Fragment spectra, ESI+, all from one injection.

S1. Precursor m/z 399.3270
50-100%	121.0649 [C8H9O+] / 331.2217
15-50%	62.9821 / 95.0855 [C7H11+] / 109.1013 [C8H13+] / 135.1169 [C10H15+] / 147.0807 [C10H11O+]
4-15%	81.0700 [C6H9+] / 122.0683 / 123.1170 [C9H15+] / 135.0807 [C9H11O+] / 149.1326 [C11H17+] / 247.2418 [C18H31+] / 332.2246
Which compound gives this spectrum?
Likely formula C27H42O2 ([M+H]+, ion C27H43O2+). Likely class: Steroids and steroid derivatives. Estimated probability 0.82. Elutes at 379 s.
Structure candidates for C27H42O2 [M+H]+, most likely first: CC(C)CCCC(C)(O)C1CCC2C3CCC4=CC(=O)C=CC4(C)C3CCC21C: 17%; 25-hydroxycholest-1,4-dien-3-one, CC(CCCC(C)(C)O)C1CCC2C3CCC4=CC(=O)C=CC4(C)C3CCC12C: 6%; something else: 77%

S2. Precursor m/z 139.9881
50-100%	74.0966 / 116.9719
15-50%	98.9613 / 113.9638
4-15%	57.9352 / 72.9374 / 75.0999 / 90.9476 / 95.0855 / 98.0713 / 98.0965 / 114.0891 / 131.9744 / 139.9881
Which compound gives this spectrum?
Reads as inorganic or metal-containing ion. This scan alone may not settle the call. Estimated probability 0.78. Elutes at 379 s.

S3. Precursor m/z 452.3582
50-100%	317.2061
15-50%	57.0703 [C4H9+] / 71.0858 [C5H11+] / 89.0597 [C4H9O2+] / 103.0390 [C4H7O3+] / 103.0754 [C5H11O2+] / 133.0862 [C6H13O3+] / 318.2101
4-15%	85.1013 [C6H13+] / 147.0652 [C6H11O4+] / 149.0236 / 155.0103 / 207.1228 [C9H19O5+] / 239.1488 [C10H23O6+]
Identity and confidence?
Likely formula C23H46O7 ([M+NH4]+, ion C23H50NO7+). Likely class: Carboxylic acids and derivatives. Estimated probability 0.93. Elutes at 380 s.

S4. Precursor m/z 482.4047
50-100%	89.0597 / 133.0861
15-50%	283.1749 [C12H27O7+]
4-15%	57.0703 [C4H9+] / 71.0858 [C5H11+] / 90.0629 / 177.1122 / 239.1488 [C10H23O6+] / 284.1784
0-4%	85.1012 / 134.0894 / 151.0965 / 155.0105 / 195.1232
Identity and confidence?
Likely formula C25H52O7 ([M+NH4]+, ion C25H56NO7+). Likely class: Organooxygen compounds. Estimated probability 0.87. Elutes at 381 s.
Structure candidates for C25H52O7 [M+NH4]+, most likely first: CCCCCCCCCCCCCOCCOCCOCCOCCOCCOCCO: 27%; CCCCCCCCCCCC(C)OCCOCCOCCOCCOCCOCCO (in silico): 8%; something else: 65%

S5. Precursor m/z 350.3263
50-100%	89.0597 / 151.0965 [C6H15O4+]
4-15%	57.0703 [C4H9+] / 71.0857 [C5H11+] / 90.0630 / 133.0861 / 152.0998
0-4%	81.0698 / 85.1011 / 95.0854 / 107.0704 / 109.1011 / 333.2999 / 335.2942
What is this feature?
[M+NH4]+ of C19H40O4; a weak lead is 2-[2-(2-tridecoxyethoxy)ethoxy]ethanol, CCCCCCCCCCCCCOCCOCCOCCO or something close to it. Likely class: Organooxygen compounds. Estimated probability 0.50. Elutes at 384 s.
Structure candidates for C19H40O4 [M+NH4]+, most likely first: 2-[2-(2-tridecoxyethoxy)ethoxy]ethanol, CCCCCCCCCCCCCOCCOCCOCCO: 50%; 2-[2-(2-tridecan-2-yloxyethoxy)ethoxy]ethanol, CCCCCCCCCCCC(C)OCCOCCOCCO: 9%; something else: 41%

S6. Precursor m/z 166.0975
50-100%	84.9598 / 124.0871 [C6H10N3+ (C2H2O lost)]
15-50%	166.0975 [precursor]
4-15%	59.0607 [C2H7N2+] / 83.0604 [C4H7N2+ (C4H5NO lost)] / 102.9702 / 107.0604 [C6H7N2+ (C2H5NO lost)] / 120.0809 / 125.0711 [C6H9N2O+ (C2H3N lost)] / 125.0824 / 125.0904 / 148.0869 [C8H10N3+ (H2O lost)] / 149.0903
0-4%	143.9973
What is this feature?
Likely formula C8H11N3O ([M+H]+, ion C8H12N3O+). Estimated probability 0.86. Elutes at 386 s.
Structure candidates for C8H11N3O [M+H]+, most likely first: N-(2,4-diaminophenyl)acetamide, CC(=O)Nc1ccc(N)cc1N: 8%; CC(=O)Nc1cnc(C)nc1C (in silico): 5%; N-(2,5-dimethylpyrimidin-4-yl)acetamide, CC(=O)Nc1nc(C)ncc1C (in silico): 3%; something else: 84%

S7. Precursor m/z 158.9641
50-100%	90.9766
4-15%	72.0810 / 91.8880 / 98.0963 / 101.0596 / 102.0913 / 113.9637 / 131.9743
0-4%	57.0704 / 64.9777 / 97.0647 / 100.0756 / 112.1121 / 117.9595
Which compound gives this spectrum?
Reads as inorganic or metal-containing ion. This scan alone may not settle the call. Estimated probability 0.78. Elutes at 387 s.

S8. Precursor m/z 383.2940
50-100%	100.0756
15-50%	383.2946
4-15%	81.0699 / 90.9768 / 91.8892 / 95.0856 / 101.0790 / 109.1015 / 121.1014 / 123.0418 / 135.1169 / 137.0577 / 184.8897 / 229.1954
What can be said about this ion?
The ion is C26H39O2+. This scan alone may not settle the call. Much of the strong signal is not assigned to this ion. Elutes at 388 s.

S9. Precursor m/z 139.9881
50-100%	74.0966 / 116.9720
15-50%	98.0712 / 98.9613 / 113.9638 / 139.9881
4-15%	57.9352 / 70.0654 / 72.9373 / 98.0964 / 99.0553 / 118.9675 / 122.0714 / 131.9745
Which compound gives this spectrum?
Reads as inorganic or metal-containing ion. This scan alone may not settle the call. Estimated probability 0.78. Elutes at 390 s.

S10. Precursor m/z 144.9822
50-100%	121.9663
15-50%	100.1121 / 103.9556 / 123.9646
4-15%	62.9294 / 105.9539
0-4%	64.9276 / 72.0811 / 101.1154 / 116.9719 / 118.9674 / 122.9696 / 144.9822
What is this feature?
Reads as inorganic or metal-containing ion. Estimated probability 0.80. Elutes at 391 s.

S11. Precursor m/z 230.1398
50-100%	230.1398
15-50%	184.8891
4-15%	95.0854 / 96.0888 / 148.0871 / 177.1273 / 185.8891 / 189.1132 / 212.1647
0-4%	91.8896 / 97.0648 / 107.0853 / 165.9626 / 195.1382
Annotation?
Best ion formula, uncertain: C12H16N5+. This spectrum alone may not be enough to confirm it. Elutes at 393 s.

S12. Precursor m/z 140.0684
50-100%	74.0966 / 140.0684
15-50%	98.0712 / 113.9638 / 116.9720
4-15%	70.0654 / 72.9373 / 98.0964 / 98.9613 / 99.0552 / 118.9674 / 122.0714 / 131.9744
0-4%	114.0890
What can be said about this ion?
Fragments with one fitting formula: 99.0552 C4H7N2O+, 98.0712 C4H8N3+, 70.0654 C4H8N+. Elutes at 398 s.

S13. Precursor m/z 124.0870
50-100%	124.0871 [precursor]
4-15%	83.0604 [C4H7N2+ (C2H3N lost)] / 84.0444
0-4%	81.0448 [C4H5N2+ (C2H5N lost)] / 82.0526 / 107.0604 [C6H7N2+ (NH3 lost)]
What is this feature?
The ion is C6H10N3+. Estimated probability 0.97. Elutes at 402 s.

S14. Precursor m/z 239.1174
50-100%	239.1175 [precursor]
15-50%	90.9767 / 123.0805 [C8H11O+] / 146.0601 [C9H8NO+ (C6H7N lost)] / 147.0680 [C9H9NO+•]
4-15%	57.0703 [C4H9+] / 89.0597 / 100.1121 / 101.0598 / 105.0336 [C7H5O+] / 118.0651 [C8H8N+] / 121.1012 / 198.0917 [C13H12NO+ (C2H3N lost)] / 198.2221
Identity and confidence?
Best ion formula, uncertain: C15H15N2O+. This spectrum alone may not be enough to confirm it. Estimated probability 0.82. Elutes at 403 s.

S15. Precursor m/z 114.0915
50-100%	114.0915 [precursor]
15-50%	73.0763 / 83.0604
4-15%	56.0499 [C3H6N+ (C3H6O lost)] / 69.0701 [C5H9+ (CH3NO lost)] / 70.0654 [C4H8N+ (C2H4O lost)] / 72.0810 [C4H10N+ (C2H2O lost)] / 79.0543 [C6H7+ (H2O + NH3 lost)] / 96.0808 [C6H10N+ (H2O lost)] / 97.0648 [C6H9O+ (NH3 lost)] / 97.0760
0-4%	59.0369 / 90.0008 / 95.0603
Best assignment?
Likely formula C6H11NO ([M+H]+, ion C6H12NO+). Estimated probability 0.76. Elutes at 407 s.

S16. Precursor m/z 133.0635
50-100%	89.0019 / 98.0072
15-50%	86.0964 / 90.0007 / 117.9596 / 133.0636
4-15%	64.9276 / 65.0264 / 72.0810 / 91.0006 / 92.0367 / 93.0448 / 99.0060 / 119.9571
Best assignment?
Fragments with one fitting formula: 93.0448 C5H5N2+, 86.0964 C5H12N+, 72.0810 C4H10N+. Often a marker: 86.0964 (leucine or isoleucine immonium); isomers are possible. Elutes at 408 s.

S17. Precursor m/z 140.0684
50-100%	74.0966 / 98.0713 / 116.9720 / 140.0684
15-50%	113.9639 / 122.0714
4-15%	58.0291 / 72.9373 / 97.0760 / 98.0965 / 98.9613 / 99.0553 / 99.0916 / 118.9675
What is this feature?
Fragments with one fitting formula: 99.0553 C4H7N2O+, 98.0713 C4H8N3+, 58.0291 C2H4NO+. Elutes at 409 s.

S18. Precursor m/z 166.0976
50-100%	124.0871 [C6H10N3+ (C2H2O lost)]
15-50%	107.0603 [C6H7N2+ (C2H5NO lost)] / 125.0823 / 166.0976 [precursor]
4-15%	59.0609 [C2H7N2+] / 83.0604 [C4H7N2+ (C4H5NO lost)] / 84.9598 / 109.0763 [C6H9N2+ (C2H3NO lost)] / 122.0714 [C6H8N3+ (C2H4O lost)] / 125.0712 [C6H9N2O+ (C2H3N lost)] / 125.0908 / 148.0871 [C8H10N3+ (H2O lost)] / 149.0714 [C8H9N2O+ (NH3 lost)] / 150.1027
Identity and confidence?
Likely formula C8H11N3O ([M+H]+, ion C8H12N3O+). Estimated probability 0.89. Elutes at 409 s.
Structure candidates for C8H11N3O [M+H]+, most likely first: N-(2,5-dimethylpyrimidin-4-yl)acetamide, CC(=O)Nc1nc(C)ncc1C (in silico): 9%; CC(=O)Nc1cnc(C)nc1C (in silico): 4%; CC(=O)Nc1nc(C)cnc1C (in silico): 4%; something else: 83%

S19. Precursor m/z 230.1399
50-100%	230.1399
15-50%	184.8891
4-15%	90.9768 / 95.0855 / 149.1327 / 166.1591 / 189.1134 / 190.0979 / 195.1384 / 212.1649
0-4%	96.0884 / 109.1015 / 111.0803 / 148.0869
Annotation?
Best ion formula, uncertain: C12H16N5+. This spectrum alone may not be enough to confirm it. Elutes at 410 s.

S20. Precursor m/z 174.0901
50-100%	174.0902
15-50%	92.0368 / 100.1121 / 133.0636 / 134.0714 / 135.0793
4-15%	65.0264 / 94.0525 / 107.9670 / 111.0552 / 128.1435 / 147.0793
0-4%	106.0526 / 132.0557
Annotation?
Neutral losses: HCN to 147.0793. Fragments with one fitting formula: 134.0714 C7H8N3+, 132.0557 C7H6N3+, 100.1121 C6H14N+. Elutes at 410 s.

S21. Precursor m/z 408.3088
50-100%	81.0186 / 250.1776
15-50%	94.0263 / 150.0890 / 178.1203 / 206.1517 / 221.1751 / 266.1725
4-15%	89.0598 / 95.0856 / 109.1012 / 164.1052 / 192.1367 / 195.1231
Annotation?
Fragments with one fitting formula: 109.1012 C8H13+, 95.0856 C7H11+, 89.0598 C4H9O2+. Elutes at 411 s.

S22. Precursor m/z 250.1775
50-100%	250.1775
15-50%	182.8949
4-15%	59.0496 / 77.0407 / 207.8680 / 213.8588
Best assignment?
The ion is C13H25NNaO2+. This ion alone may not settle the call. Elutes at 412 s.

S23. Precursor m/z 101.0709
50-100%	59.0608 [C2H7N2+ (C2H2O lost)]
15-50%	60.0448 [C2H6NO+ (C2H3N lost)]
4-15%	101.0709 [precursor]
0-4%	56.0500 / 58.0655 / 60.0641 / 72.0810 / 74.0966
Best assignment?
Likely formula C4H8N2O ([M+H]+, ion C4H9N2O+). Likely class: Carboxylic acids and derivatives. Estimated probability 0.82. Elutes at 414 s.
Structure candidates for C4H8N2O [M+H]+, most likely first: N-(1-aminoethylidene)acetamide, CC(=O)N=C(C)N: 20%; N-(methyliminomethyl)acetamide, CN=CNC(C)=O: 5%; something else: 75%

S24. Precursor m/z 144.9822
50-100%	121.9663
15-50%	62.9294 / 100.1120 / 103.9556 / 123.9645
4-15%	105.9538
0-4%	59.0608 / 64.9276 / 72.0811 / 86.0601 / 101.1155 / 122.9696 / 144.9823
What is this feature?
Reads as inorganic or metal-containing ion. Estimated probability 0.80. Elutes at 415 s.

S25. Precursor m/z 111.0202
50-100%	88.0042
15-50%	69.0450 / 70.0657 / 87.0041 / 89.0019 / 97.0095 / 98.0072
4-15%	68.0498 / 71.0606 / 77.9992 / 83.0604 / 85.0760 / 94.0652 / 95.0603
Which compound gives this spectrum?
No confident match or formula. Elutes at 416 s.

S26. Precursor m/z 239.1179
50-100%	239.1177 [precursor]
15-50%	57.0703 [C4H9+] / 71.0858 / 89.0596 / 90.9766 / 95.0854 [C7H11+] / 123.0806 [C8H11O+] / 146.0602 [C9H8NO+ (C6H7N lost)] / 147.0680 [C9H9NO+•]
4-15%	67.0545 [C5H7+] / 69.0702 [C5H9+] / 81.0699 [C6H9+] / 83.0855 / 100.1121
What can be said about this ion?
Best ion formula, uncertain: C15H15N2O+. This spectrum alone may not be enough to confirm it. Estimated probability 0.84. Elutes at 419 s.

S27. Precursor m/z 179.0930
50-100%	137.0824 [C6H9N4+ (C2H2O lost)]
15-50%	95.0603 [C5H7N2+ (C3H4N2O lost)] / 179.0929 [precursor]
4-15%	97.0761 [C5H9N2+ (C3H2N2O lost)] / 110.0716 [C5H8N3+ (C3H3NO lost)] / 116.9721 / 120.0560 [C6H6N3+ (C2H5NO lost)] / 123.0807 / 135.1170 / 136.0874 [C7H10N3+ (HNCO lost)] / 138.0860 / 139.0980 / 139.9883 / 140.0684 [C5H8N4O+•]
Annotation?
Best ion formula, uncertain: C8H11N4O+. Estimated probability 0.79. Elutes at 419 s.

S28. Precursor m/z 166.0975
50-100%	124.0871 [C6H10N3+ (C2H2O lost)] / 125.0823
15-50%	148.0870 [C8H10N3+ (H2O lost)] / 166.0976 [precursor]
4-15%	59.0608 [C2H7N2+] / 83.0605 [C4H7N2+ (C4H5NO lost)] / 107.0603 [C6H7N2+ (C2H5NO lost)] / 109.0760 [C6H9N2+ (C2H3NO lost)] / 111.0917 [C6H11N2+ (C2HNO lost)] / 122.0715 [C6H8N3+ (C2H4O lost)] / 123.0795 / 125.0711 [C6H9N2O+ (C2H3N lost)] / 149.0709 [C8H9N2O+ (NH3 lost)] / 150.1028
Best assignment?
Likely formula C8H11N3O ([M+H]+, ion C8H12N3O+). Estimated probability 0.88. Elutes at 420 s.
Structure candidates for C8H11N3O [M+H]+, most likely first: N-(2,5-dimethylpyrimidin-4-yl)acetamide, CC(=O)Nc1nc(C)ncc1C (in silico): 9%; CC(=O)Nc1cnc(C)nc1C (in silico): 4%; CC(=O)Nc1nc(C)cnc1C (in silico): 4%; something else: 83%

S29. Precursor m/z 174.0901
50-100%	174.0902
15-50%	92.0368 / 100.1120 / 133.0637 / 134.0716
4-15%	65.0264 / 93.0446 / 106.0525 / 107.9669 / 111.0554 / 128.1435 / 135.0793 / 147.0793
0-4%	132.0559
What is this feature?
Neutral losses: HCN to 147.0793. Fragments with one fitting formula: 134.0716 C7H8N3+, 132.0559 C7H6N3+, 100.1120 C6H14N+. Elutes at 421 s.

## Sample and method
Sample origin: Homo sapiens
MS platform: Q Exactive
Material: stool
Clinical group: schizophrenia
Method: positive mode, Q Exactive
Study: Schizophrenia and aging study
MassIVE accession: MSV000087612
